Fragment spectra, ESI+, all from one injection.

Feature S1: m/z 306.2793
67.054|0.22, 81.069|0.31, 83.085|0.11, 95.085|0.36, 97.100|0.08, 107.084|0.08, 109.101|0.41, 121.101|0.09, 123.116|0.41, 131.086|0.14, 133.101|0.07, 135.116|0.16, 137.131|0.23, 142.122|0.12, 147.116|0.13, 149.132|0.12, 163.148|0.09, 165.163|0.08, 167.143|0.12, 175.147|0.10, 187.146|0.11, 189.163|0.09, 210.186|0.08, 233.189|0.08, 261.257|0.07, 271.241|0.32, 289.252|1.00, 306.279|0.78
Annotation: Tentatively the lipid FA 20:3 amide (C20H35NO, [M+H]+). Confidence 0.56. Observed at 4.2 min.
Fragment ions: 306.279 = C20H36NO+ precursor | 289.252 = C20H33O+ loss of NH3 | 271.241 = C20H31+ loss of H2O + NH3 | 261.257 = C19H33+ loss of CH3NO | 233.189 = C16H25O+ loss of C4H11N | 210.186 = C13H24NO+ loss of C7H12 | 189.163 = C14H21+ loss of C6H15NO | 175.147 = C13H19+ loss of C7H17NO | 167.143 = C11H19O+ loss of C9H17N | 165.163 = C12H21+ loss of C8H15NO | 163.148 = C12H19+ loss of C8H17NO | 149.132 = C11H17+ loss of C9H19NO | 147.116 = C11H15+ loss of C9H21NO | 142.122 = C8H16NO+ loss of C12H20 | 137.131 = C10H17+ loss of C10H19NO | 135.116 = C10H15+ loss of C10H21NO | 133.101 = C10H13+ loss of C10H23NO | 131.086 = C10H11+ loss of C10H25NO | 123.116 = C9H15+ loss of C11H21NO | 121.101 = C9H13+ loss of C11H23NO | 109.101 = C8H13+ loss of C12H23NO | 107.084 = C8H11+ loss of C12H25NO | 97.100 = C7H13+ | 95.085 = C7H11+ | 83.085 = C6H11+ | 81.069 = C6H9+ | 67.054 = C5H7+

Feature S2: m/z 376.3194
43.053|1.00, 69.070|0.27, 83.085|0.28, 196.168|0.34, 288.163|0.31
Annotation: Ion formula probably C24H42NO2+. Confidence 0.51. Observed at 3.8 min.
Fragment ions: 196.168 = C12H22NO+ loss of C12H20O | 83.085 = C6H11+ | 69.070 = C5H9+ | 43.053 = C3H7+

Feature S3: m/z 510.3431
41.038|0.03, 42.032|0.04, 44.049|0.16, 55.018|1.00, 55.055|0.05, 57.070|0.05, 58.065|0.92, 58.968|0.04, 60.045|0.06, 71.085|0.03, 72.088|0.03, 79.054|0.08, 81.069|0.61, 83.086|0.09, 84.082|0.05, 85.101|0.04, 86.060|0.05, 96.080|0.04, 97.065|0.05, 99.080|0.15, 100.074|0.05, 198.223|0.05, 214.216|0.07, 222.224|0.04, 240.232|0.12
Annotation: Ranked ion formulas (unconfirmed): C28H48NO7+ (85% of fragment height). Assuming C28H48NO7+: fragment formulas: 240.232 C15H30NO+, 214.216 C13H28NO+, 99.080 C6H11O+, 97.065 C6H9O+, 96.080 C6H10N+, 86.060 C4H8NO+, 83.086 C6H11+, 81.069 C6H9+, 79.054 C6H7+, 60.045 C2H6NO+, 58.065 C3H8N+, 57.070 C4H9+, 55.055 C4H7+, 55.018 C3H3O+, 44.049 C2H6N+. Observed at 5.4 min.

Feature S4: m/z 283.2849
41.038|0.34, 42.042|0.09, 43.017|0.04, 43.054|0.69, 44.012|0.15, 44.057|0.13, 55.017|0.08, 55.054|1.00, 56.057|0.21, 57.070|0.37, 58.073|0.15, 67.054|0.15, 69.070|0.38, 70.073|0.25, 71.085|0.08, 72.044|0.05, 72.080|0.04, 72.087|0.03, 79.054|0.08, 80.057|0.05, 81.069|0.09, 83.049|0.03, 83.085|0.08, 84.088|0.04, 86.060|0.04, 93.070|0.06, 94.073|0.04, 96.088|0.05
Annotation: Low-mass fragments fit 83.085 C6H11+, 81.069 C6H9+, 79.054 C6H7+, 72.044 C3H6NO+, 71.085 C5H11+, 69.070 C5H9+, 67.054 C5H7+, 57.070 C4H9+, 55.054 C4H7+, 55.017 C3H3O+, 43.054 C3H7+, 41.038 C3H5+. Ranked ion formulas (unconfirmed): C16H35N4+ (69% of fragment height). Observed at 4.6 min.

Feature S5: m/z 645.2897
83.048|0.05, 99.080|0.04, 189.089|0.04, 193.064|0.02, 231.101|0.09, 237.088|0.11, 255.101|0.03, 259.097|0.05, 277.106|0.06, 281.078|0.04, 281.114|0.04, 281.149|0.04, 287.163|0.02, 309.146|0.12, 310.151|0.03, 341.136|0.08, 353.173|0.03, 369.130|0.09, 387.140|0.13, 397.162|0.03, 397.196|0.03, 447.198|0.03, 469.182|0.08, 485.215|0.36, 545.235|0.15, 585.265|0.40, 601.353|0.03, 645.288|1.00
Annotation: Likely formula C32H46O12 ([M+Na]+, ion C32H46NaO12+). Confidence 0.83. Observed at 3.9 min.
Fragment ions: 645.288 = C32H46NaO12+ precursor | 585.265 = C30H42NaO10+ loss of C2H4O2 | 469.182 = C24H30NaO8+ loss of C8H16O4 | 397.196 = C22H30NaO5+ | 387.140 = C19H24NaO7+ | 281.149 = C17H22NaO2+ | 277.106 = C15H17O5+ | 259.097 = C15H15O4+ | 255.101 = C16H15O3+ | 237.088 = C14H14NaO2+ | 231.101 = C14H15O3+ | 193.064 = C14H9O+ | 99.080 = C6H11O+ | 83.048 = C5H7O+
Candidates for C32H46O12 [M+Na]+, with the chance of each: 43% thapsigargicin, CC=C(C)C(=O)OC1C(C)=C2C(C1OC(=O)CCCCC)C(C)(OC(C)=O)CC(OC(=O)CCC)C1(O)C2OC(=O)C1(C)O | 8% CC=C(C)C(=O)OC1C(C)=C2C(C1OC(=O)CCCCCCC)C(C)(OC(C)=O)CC(OC(C)=O)C1(O)C2OC(=O)C1(C)O | 5% CC=C(C)C(=O)OC1C(C)=C2C(C1OC(=O)CCCC)C(C)(OC(C)=O)CC(OC(=O)C(C)CC)C1(O)C2OC(=O)C1(C)O | 44% not listed

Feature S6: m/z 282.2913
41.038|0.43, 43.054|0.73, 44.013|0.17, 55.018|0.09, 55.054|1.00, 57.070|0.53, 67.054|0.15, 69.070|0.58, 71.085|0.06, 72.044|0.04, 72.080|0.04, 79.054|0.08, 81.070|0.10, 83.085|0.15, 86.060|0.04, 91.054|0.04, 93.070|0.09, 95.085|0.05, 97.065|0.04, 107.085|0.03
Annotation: Low-mass fragments fit 95.085 C7H11+, 83.085 C6H11+, 81.070 C6H9+, 79.054 C6H7+, 71.085 C5H11+, 69.070 C5H9+, 67.054 C5H7+, 57.070 C4H9+, 55.054 C4H7+, 55.018 C3H3O+, 43.054 C3H7+, 41.038 C3H5+. Ranked ion formulas (unconfirmed): C17H36N3+ (84% of fragment height). Observed at 4.5 min.

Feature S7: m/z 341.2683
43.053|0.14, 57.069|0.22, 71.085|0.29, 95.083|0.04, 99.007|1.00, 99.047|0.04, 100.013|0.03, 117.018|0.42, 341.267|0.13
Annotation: Likely Bis(2-ethylhexyl), CCCCC(CC)COC(=O)C=CC(=O)OCC(CC)CCCC (C20H36O4, [M+H]+). Confidence 0.78. Observed at 5.7 min.
Fragment ions: 341.267 = C20H37O4+ precursor | 117.018 = C4H5O4+ | 99.007 = C4H3O3+ | 71.085 = C5H11+ | 57.069 = C4H9+ from *CCCC | 43.053 = C3H7+
Candidates for C20H36O4 [M+H]+, with the chance of each: 78% Bis(2-ethylhexyl), CCCCC(CC)COC(=O)C=CC(=O)OCC(CC)CCCC | 22% not listed

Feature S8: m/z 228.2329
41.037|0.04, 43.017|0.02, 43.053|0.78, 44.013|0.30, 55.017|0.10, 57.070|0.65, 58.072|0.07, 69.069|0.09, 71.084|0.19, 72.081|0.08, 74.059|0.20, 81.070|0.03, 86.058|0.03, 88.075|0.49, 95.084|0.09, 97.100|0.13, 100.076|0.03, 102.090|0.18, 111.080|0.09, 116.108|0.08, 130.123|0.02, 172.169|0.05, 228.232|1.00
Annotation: [M+H]+ of C14H29NO; probably Tetradecanamide, CCCCCCCCCCCCCC(N)=O or a near isomer. Likely class: Fatty Acyls. Confidence 0.85. Observed at 3.4 min.
Fragment ions: 228.232 = C14H30NO+ precursor | 172.169 = C10H22NO+ loss of C4H8 | 111.080 = C7H11O+ loss of C7H19N | 97.100 = C7H13+ loss of C7H17NO | 88.075 = C4H10NO+ loss of C10H20 | 74.059 = C3H8NO+ loss of C11H22 | 72.081 = C4H10N+ loss of C10H20O | 71.084 = C5H11+ loss of C9H19NO | 69.069 = C5H9+ loss of C9H21NO | 57.070 = C4H9+ loss of C10H21NO | 55.017 = C3H3O+ loss of C11H27N | 44.013 = CH2NO+ loss of C13H28 | 43.053 = C3H7+ loss of C11H23NO | 41.037 = C3H5+ loss of C11H25NO
Candidates for C14H29NO [M+H]+, with the chance of each: 85% Tetradecanamide, CCCCCCCCCCCCCC(N)=O | 15% not listed

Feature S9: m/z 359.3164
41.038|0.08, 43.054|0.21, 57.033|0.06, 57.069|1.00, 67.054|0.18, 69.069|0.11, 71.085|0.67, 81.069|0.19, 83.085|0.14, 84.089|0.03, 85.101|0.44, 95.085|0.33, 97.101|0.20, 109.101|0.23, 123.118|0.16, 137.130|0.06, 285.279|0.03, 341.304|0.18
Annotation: Ion formula probably C21H43O4+. A better scan would help confirm this. Confidence 0.82. Observed at 5.3 min.
Fragment ions: 341.304 = C21H41O3+ loss of H2O | 123.118 = C9H15+ | 109.101 = C8H13+ | 97.101 = C7H13+ | 95.085 = C7H11+ | 85.101 = C6H13+ | 83.085 = C6H11+ | 81.069 = C6H9+ | 71.085 = C5H11+ | 69.069 = C5H9+ | 67.054 = C5H7+ | 57.069 = C4H9+ | 57.033 = C3H5O+ | 43.054 = C3H7+ | 41.038 = C3H5+

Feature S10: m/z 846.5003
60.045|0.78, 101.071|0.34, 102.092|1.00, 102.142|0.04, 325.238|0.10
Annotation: Low-mass fragments fit 102.092 C5H12NO+, 101.071 C4H9N2O+, 60.045 C2H6NO+. Observed at 5.6 min.

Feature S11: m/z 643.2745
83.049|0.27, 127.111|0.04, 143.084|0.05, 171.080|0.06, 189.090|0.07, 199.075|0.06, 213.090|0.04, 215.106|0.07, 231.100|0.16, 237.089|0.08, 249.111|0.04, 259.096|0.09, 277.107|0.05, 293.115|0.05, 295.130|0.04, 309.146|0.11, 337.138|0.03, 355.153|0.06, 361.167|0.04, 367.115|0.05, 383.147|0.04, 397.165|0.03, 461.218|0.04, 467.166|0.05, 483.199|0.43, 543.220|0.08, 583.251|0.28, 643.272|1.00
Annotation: Mass differences fit C2H4O2 to 583.251. Ranked ion formulas (unconfirmed): C34H43O12+ (97% of fragment height). Observed at 3.4 min.

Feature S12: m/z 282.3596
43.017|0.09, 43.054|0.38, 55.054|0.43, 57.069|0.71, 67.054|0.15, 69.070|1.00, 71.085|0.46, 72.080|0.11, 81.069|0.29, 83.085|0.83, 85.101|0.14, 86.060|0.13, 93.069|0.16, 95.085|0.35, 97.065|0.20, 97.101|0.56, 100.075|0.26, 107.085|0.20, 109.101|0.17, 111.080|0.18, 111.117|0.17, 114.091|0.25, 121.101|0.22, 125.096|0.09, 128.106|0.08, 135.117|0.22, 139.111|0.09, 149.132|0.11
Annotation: Low-mass fragments fit 81.069 C6H9+, 72.080 C4H10N+, 71.085 C5H11+, 69.070 C5H9+, 67.054 C5H7+, 57.069 C4H9+, 55.054 C4H7+, 43.054 C3H7+, 43.017 C2H3O+. Observed at 4.6 min.

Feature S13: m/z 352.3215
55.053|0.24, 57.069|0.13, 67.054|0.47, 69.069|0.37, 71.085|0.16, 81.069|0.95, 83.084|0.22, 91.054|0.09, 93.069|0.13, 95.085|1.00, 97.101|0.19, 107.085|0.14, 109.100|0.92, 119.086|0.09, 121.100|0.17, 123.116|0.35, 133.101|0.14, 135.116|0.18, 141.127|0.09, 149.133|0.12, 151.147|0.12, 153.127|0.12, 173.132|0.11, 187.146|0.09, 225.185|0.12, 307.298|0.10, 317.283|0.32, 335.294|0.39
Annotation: Likely formula C22H38O2 ([M+NH4]+, ion C22H42NO2+). Likely class: Fatty Acyls. Confidence 0.89. Observed at 4.1 min.
Fragment ions: 335.294 = C22H39O2+ loss of NH3 | 317.283 = C22H37O+ loss of H2O + NH3 | 307.298 = C21H39O+ loss of CH3NO | 225.185 = C14H25O2+ loss of C8H17N | 187.146 = C14H19+ loss of C8H23NO2 | 173.132 = C13H17+ loss of C9H25NO2 | 153.127 = C10H17O+ loss of C12H25NO | 151.147 = C11H19+ | 141.127 = C9H17O+ | 135.116 = C10H15+ | 133.101 = C10H13+ | 123.116 = C9H15+ | 121.100 = C9H13+ | 119.086 = C9H11+ | 109.100 = C8H13+ | 107.085 = C8H11+ | 97.101 = C7H13+ | 95.085 = C7H11+ | 93.069 = C7H9+ | 91.054 = C7H7+ | 83.084 = C6H11+ | 81.069 = C6H9+ | 71.085 = C5H11+ | 69.069 = C5H9+ | 67.054 = C5H7+ | 57.069 = C4H9+ | 55.053 = C4H7+

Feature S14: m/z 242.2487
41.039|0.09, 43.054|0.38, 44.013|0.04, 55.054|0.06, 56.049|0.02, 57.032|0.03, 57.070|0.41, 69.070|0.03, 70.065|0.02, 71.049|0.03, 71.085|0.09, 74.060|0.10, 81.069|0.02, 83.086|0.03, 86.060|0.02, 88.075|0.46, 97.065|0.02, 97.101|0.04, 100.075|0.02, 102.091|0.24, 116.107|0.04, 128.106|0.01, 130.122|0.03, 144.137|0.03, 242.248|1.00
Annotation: Tentatively Pentadecanamide, CCCCCCCCCCCCCCC(N)=O or a related isomer (C15H31NO, [M+H]+). Likely class: Fatty Acyls. Confidence 0.52. Observed at 3.8 min.
Fragment ions: 242.248 = C15H32NO+ precursor | 144.137 = C8H18NO+ loss of C7H14 | 130.122 = C7H16NO+ loss of C8H16 | 116.107 = C6H14NO+ loss of C9H18 | 102.091 = C5H12NO+ loss of C10H20 | 100.075 = C5H10NO+ loss of C10H22 | 97.101 = C7H13+ loss of C8H19NO | 97.065 = C6H9O+ loss of C9H23N | 88.075 = C4H10NO+ loss of C11H22 | 86.060 = C4H8NO+ loss of C11H24 | 83.086 = C6H11+ loss of C9H21NO | 81.069 = C6H9+ loss of C9H23NO | 74.060 = C3H8NO+ loss of C12H24 | 71.085 = C5H11+ loss of C10H21NO | 71.049 = C4H7O+ loss of C11H25N | 70.065 = C4H8N+ loss of C11H24O | 69.070 = C5H9+ loss of C10H23NO | 57.070 = C4H9+ loss of C11H23NO | 57.032 = C3H5O+ loss of C12H27N | 56.049 = C3H6N+ loss of C12H26O | 55.054 = C4H7+ loss of C11H25NO | 44.013 = CH2NO+ loss of C14H30 | 43.054 = C3H7+ loss of C12H25NO | 41.039 = C3H5+
Candidates for C15H31NO [M+H]+, with the chance of each: 29% Pentadecanamide, CCCCCCCCCCCCCCC(N)=O | 71% not listed

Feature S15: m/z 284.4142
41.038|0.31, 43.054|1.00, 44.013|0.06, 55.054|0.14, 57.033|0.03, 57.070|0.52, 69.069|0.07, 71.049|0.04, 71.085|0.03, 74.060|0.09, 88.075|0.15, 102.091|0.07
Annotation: Low-mass fragments fit 74.060 C3H8NO+, 69.069 C5H9+, 57.070 C4H9+, 55.054 C4H7+, 43.054 C3H7+, 41.038 C3H5+. Observed at 5.1 min.

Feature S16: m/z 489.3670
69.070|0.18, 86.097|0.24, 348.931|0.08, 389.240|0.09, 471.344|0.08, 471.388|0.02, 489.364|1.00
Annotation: Low-mass fragments fit 86.097 C5H12N+, 69.070 C5H9+. Possible markers: 86.097 (leucine or isoleucine immonium). Ranked ion formulas (unconfirmed): C29H49N2O4+ (64% of fragment height). Observed at 5.2 min.

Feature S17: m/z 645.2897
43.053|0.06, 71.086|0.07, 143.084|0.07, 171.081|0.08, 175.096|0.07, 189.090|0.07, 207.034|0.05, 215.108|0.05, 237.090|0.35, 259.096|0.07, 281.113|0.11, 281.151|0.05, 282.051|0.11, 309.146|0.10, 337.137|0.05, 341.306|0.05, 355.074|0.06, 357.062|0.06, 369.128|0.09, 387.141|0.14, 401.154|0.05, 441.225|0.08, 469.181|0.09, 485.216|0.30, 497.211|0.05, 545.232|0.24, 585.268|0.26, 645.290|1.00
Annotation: Tentatively thapsigargicin, CC=C(C)C(=O)OC1C(C)=C2C(C1OC(=O)CCCCC)C(C)(OC(C)=O)CC(OC(=O)CCC)C1(O)C2OC(=O)C1(C)O or a related isomer (C32H46O12, [M+Na]+). Likely class: Carboxylic acids and derivatives. Confidence 0.51. Observed at 5.9 min.
Fragment ions: 645.290 = C32H46NaO12+ precursor | 545.232 = C27H38NaO10+ loss of C5H8O2 | 497.211 = C26H34NaO8+ loss of C6H12O4 | 469.181 = C24H30NaO8+ loss of C8H16O4 | 401.154 = C20H26NaO7+ | 369.128 = C19H22NaO6+ | 341.306 = C21H41O3+ | 281.151 = C17H22NaO2+ | 281.113 = C16H18NaO3+ | 259.096 = C15H15O4+ | 237.090 = C16H13O2+ | 215.108 = C14H15O2+ | 189.090 = C12H13O2+ | 175.096 = C8H15O4+ | 171.081 = C12H11O+ | 143.084 = C11H11+ | 71.086 = C5H11+
Candidates for C32H46O12 [M+Na]+, with the chance of each: 43% thapsigargicin, CC=C(C)C(=O)OC1C(C)=C2C(C1OC(=O)CCCCC)C(C)(OC(C)=O)CC(OC(=O)CCC)C1(O)C2OC(=O)C1(C)O | 8% CC=C(C)C(=O)OC1C(C)=C2C(C1OC(=O)CCCCCCC)C(C)(OC(C)=O)CC(OC(C)=O)C1(O)C2OC(=O)C1(C)O | 5% CC=C(C)C(=O)OC1C(C)=C2C(C1OC(=O)CCCC)C(C)(OC(C)=O)CC(OC(=O)C(C)CC)C1(O)C2OC(=O)C1(C)O | 44% not listed

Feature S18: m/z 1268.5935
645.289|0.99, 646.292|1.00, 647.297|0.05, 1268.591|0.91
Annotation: Ion formula probably C64H92NaO24+. The selected precursor is its M+1 isotope peak. Observed at 3.4 min.

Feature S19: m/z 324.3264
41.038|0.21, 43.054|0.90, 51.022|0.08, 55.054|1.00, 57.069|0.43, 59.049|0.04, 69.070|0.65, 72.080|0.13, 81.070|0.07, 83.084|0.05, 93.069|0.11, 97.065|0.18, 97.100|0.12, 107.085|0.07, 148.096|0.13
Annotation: Ion formula probably C21H42NO+. Confidence 0.65. Observed at 5.7 min.
Fragment ions: 107.085 = C8H11+ | 97.100 = C7H13+ | 97.065 = C6H9O+ | 93.069 = C7H9+ | 81.070 = C6H9+ | 72.080 = C4H10N+ | 69.070 = C5H9+ | 59.049 = C3H7O+ | 57.069 = C4H9+ | 55.054 = C4H7+ | 51.022 = C4H3+ | 43.054 = C3H7+ | 41.038 = C3H5+

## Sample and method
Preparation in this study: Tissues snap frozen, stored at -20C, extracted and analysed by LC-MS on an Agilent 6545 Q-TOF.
Material: thapsigargicin
Run type: standard
Dataset: Thapsia Chemical Defense
